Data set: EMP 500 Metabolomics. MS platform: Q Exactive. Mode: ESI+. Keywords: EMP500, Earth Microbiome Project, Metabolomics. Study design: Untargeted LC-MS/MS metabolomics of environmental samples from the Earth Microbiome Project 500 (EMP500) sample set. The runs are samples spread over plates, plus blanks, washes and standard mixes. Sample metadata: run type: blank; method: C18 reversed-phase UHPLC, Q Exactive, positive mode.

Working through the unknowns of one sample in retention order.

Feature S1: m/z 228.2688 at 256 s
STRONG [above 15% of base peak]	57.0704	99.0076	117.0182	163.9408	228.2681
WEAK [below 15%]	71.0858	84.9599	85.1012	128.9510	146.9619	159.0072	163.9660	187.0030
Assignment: Ion formula C15H34N+; adduct and structure open.

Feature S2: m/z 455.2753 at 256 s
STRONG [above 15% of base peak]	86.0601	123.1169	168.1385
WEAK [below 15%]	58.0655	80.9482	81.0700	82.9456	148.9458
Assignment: Tentatively the lipid LPG O-15:1 (C21H43O8P, [M+H]+). This scan alone may not settle the call.
Peak formulas, by exact mass: 81.0700: C6H9+ | 123.1169: C9H15+

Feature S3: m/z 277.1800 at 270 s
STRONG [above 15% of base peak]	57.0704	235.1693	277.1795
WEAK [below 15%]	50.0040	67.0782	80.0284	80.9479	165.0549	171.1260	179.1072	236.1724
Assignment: Tentatively (2,6-ditert-butyl-4-formylphenyl) acetate, CC(=O)Oc1c(C(C)(C)C)cc(C=O)cc1C(C)(C)C or a related isomer (C17H24O3, [M+H]+).
Candidates for C17H24O3 [M+H]+, with the chance of each: (2,6-ditert-butyl-4-formylphenyl) acetate, CC(=O)Oc1c(C(C)(C)C)cc(C=O)cc1C(C)(C)C, p=0.26 | (2,4-ditert-butyl-6-formylphenyl) acetate, CC(=O)Oc1c(C=O)cc(C(C)(C)C)cc1C(C)(C)C, p=0.05 | (3,6-ditert-butyl-2-formylphenyl) acetate, CC(=O)Oc1c(C(C)(C)C)ccc(C(C)(C)C)c1C=O, p=0.03 | CC(=O)OC=C1C=C(C(C)(C)C)C(=O)C(C(C)(C)C)=C1, p=0.03 | something else, p=0.63
Peak formulas, by exact mass: 57.0704: C4H9+ | 179.1072: C11H15O2+ | 235.1693: C15H23O2+ | 277.1795: C17H25O3+ (precursor)

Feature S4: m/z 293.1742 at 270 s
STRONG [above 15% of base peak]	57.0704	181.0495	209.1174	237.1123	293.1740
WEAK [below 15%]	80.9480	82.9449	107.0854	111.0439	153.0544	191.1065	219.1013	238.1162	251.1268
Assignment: Ion C17H25O4+, likely [M+H]+ of C17H24O4; structure open.
Peak formulas, by exact mass: 57.0704: C4H9+ | 107.0854: C8H11+ | 111.0439: C6H7O2+ | 153.0544: C8H9O3+ | 181.0495: C9H9O4+ | 191.1065: C12H15O2+ | 209.1174: C12H17O3+ | 219.1013: C13H15O3+ | 237.1123: C13H17O4+ | 251.1268: C14H19O4+ | 293.1740: C17H25O4+ (precursor)

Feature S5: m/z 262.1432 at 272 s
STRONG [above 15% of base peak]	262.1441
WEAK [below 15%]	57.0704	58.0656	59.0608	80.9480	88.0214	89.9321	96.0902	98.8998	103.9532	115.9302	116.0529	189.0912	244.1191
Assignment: Ion formula probably C15H20NO3+. This scan alone may not settle the call.

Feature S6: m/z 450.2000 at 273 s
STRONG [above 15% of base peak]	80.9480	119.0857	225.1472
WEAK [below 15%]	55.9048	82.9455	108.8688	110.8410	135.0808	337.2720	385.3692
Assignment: Low-mass fragments fit 119.0857 C9H11+. Candidate ion formulas, none certain: C23H29N3NaO5+ (score 0.08, explains 49%). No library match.

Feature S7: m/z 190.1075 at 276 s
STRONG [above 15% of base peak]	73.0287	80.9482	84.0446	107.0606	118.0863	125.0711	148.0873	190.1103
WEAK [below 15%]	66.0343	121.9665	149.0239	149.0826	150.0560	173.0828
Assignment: Low-mass fragments fit 125.0711 C6H9N2O+, 118.0863 C5H12NO2+, 107.0606 C6H7N2+, 84.0446 C4H6NO+, 73.0287 C3H5O2+. Commonly read as 84.0446 (glutamate or glutamine fragment), though other structures fit. No confident formula. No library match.

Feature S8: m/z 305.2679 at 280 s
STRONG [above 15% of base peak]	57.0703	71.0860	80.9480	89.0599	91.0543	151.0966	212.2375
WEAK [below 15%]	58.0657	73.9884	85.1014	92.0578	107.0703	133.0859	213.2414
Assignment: Tentatively 2-[2-(2-undecoxyethoxy)ethoxy]ethanol, CCCCCCCCCCCOCCOCCOCCO or a related isomer (C17H36O4, [M+H]+).
Candidates for C17H36O4 [M+H]+, with the chance of each: 2-[2-(2-undecoxyethoxy)ethoxy]ethanol, CCCCCCCCCCCOCCOCCOCCO, p=0.65 | something else, p=0.35
Peak formulas, by exact mass: 57.0703: C4H9+ | 71.0860: C5H11+ | 85.1014: C6H13+ | 91.0543: C7H7+ | 151.0966: C6H15O4+

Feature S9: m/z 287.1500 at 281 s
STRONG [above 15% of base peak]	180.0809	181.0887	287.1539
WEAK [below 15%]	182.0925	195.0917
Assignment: Candidate ion formulas, none certain: C15H19N4O2+ (score 0.89, explains 100%). Top candidate: [M+H]+ of C15H18N4O2. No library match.

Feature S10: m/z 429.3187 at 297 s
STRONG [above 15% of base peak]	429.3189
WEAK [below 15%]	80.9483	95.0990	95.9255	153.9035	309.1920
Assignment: Ion formula C22H46NaO6+; adduct and structure open. Another ion of the same compound would help confirm this.

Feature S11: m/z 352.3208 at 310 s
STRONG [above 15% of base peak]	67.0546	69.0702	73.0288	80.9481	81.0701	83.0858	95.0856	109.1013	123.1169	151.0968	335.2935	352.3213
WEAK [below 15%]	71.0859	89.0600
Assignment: Ion C22H42NO2+, likely [M+NH4]+ of C22H38O2; structure open.
Peak formulas, by exact mass: 67.0546: C5H7+ | 69.0702: C5H9+ | 71.0859: C5H11+ | 73.0288: C3H5O2+ | 81.0701: C6H9+ | 83.0858: C6H11+ | 95.0856: C7H11+ | 109.1013: C8H13+ | 123.1169: C9H15+ | 335.2935: C22H39O2+ | 352.3213: C22H42NO2+ (precursor)

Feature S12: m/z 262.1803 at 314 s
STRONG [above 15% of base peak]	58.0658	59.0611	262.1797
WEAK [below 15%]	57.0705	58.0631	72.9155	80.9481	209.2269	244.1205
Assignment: Ion formula probably C16H24NO2+.

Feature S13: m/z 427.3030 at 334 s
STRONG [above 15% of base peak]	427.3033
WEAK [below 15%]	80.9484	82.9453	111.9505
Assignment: Ion formula probably C22H44NaO6+. Another ion of the same compound would help confirm this.

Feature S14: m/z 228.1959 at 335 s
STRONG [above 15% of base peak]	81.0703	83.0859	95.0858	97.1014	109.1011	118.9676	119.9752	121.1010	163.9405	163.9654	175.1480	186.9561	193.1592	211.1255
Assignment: Ion formula C13H26NO2+; adduct and structure open. This scan alone may not settle the call.
Candidates for C13H25NO2 [M+H]+, with the chance of each: 13-aminotridec-8-enoic acid, NCCCCC=CCCCCCCC(=O)O, p=0.17 | 12-oxotridecanamide, CC(=O)CCCCCCCCCCC(N)=O, p=0.03 | something else, p=0.80
Peak formulas, by exact mass: 81.0703: C6H9+ | 83.0859: C6H11+ | 95.0858: C7H11+ | 97.1014: C7H13+ | 109.1011: C8H13+ | 121.1010: C9H13+ | 175.1480: C13H19+ | 193.1592: C13H21O+

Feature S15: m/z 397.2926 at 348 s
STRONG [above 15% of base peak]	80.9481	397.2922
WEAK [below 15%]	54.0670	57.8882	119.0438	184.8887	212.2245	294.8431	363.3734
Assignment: Ion formula probably C21H42NaO5+. Another ion of the same compound would help confirm this.

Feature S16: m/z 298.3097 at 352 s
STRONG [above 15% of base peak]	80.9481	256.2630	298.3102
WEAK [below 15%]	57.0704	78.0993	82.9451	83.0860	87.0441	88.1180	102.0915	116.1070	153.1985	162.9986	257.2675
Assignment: Ion formula probably C19H40NO+. This scan alone may not settle the call.

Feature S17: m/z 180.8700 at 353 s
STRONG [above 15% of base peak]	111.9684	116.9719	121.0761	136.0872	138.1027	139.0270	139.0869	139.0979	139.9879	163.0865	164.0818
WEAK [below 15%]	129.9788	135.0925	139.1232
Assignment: No confident formula. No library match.

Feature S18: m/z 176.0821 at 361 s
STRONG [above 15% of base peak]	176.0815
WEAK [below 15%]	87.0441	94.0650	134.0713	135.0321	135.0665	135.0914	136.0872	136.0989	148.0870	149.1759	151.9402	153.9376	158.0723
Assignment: Ion formula probably C9H10N3O+.

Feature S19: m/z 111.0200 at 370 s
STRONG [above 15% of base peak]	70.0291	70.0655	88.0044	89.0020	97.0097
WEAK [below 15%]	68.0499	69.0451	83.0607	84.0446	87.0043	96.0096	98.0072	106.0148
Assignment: No confident formula. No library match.

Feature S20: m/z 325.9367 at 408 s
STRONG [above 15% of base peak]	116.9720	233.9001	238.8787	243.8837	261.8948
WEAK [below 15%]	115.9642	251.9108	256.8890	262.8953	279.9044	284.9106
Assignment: Likely inorganic or metal-containing ion.

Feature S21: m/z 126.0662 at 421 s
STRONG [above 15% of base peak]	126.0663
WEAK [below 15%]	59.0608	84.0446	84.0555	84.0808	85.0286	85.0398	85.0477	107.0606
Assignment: Tentatively 2-amino-4-hydroxy-6-methylpyrimidine, Cc1cc(O)nc(N)n1 (C5H7N3O, [M+H]+).
Candidates for C5H7N3O [M+H]+, with the chance of each: 2-amino-4-hydroxy-6-methylpyrimidine, Cc1cc(O)nc(N)n1, p=0.70 | something else, p=0.30
Peak formulas, by exact mass: 59.0608: C2H7N2+ | 84.0446: C4H6NO+ | 84.0555: C3H6N3+ | 85.0398: C3H5N2O+ | 126.0663: C5H8N3O+ (precursor)

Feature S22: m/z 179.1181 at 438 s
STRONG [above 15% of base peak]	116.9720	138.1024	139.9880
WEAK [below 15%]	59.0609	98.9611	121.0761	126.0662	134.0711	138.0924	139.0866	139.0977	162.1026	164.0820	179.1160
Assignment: Ion formula probably C10H15N2O+. The call may need more than this one scan. Some main peaks are unassigned, so the spectrum may be mixed.

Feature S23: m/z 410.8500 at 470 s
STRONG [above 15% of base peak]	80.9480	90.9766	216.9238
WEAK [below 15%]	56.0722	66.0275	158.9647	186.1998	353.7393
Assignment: Likely inorganic or metal-containing ion.

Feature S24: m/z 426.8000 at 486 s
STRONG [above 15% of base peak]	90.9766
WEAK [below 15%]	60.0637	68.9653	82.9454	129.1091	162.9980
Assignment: Likely inorganic or metal-containing ion.

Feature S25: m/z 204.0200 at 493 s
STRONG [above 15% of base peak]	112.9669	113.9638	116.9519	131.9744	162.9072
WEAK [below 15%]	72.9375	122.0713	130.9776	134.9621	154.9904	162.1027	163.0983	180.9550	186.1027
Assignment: Likely inorganic or metal-containing ion.

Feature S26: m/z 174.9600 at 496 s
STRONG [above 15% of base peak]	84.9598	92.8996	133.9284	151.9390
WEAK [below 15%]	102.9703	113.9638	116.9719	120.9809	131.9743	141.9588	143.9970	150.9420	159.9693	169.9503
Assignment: Likely inorganic or metal-containing ion.

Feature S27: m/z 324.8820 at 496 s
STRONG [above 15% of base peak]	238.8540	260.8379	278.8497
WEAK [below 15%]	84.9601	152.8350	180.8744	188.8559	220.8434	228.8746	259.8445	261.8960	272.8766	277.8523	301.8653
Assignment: Likely inorganic or metal-containing ion.

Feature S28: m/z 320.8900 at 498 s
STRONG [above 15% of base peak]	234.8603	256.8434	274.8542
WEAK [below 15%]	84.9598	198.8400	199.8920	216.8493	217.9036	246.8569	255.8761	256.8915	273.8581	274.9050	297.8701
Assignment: Likely inorganic or metal-containing ion.

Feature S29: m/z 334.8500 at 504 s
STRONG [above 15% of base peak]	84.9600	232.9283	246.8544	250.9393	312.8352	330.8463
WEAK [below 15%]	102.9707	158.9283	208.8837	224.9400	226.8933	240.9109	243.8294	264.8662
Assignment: Likely inorganic or metal-containing ion.
